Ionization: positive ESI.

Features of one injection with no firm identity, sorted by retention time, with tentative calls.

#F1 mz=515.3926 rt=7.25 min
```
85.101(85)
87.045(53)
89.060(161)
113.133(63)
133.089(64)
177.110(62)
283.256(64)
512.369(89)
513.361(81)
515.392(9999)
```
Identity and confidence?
Best ion formula, uncertain: C27H56NaO7+. This scan alone may not settle the call.

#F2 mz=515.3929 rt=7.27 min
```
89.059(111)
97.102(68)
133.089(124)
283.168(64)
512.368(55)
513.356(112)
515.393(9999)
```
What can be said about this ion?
Best ion formula, uncertain: C27H56NaO7+. This scan alone may not settle the call.

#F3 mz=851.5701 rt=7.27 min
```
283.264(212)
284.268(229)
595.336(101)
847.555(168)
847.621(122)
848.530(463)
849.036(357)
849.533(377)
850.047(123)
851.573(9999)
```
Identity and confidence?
Best ion formula, uncertain: C42H84NaO15+. Another ion of the same compound would help confirm this.
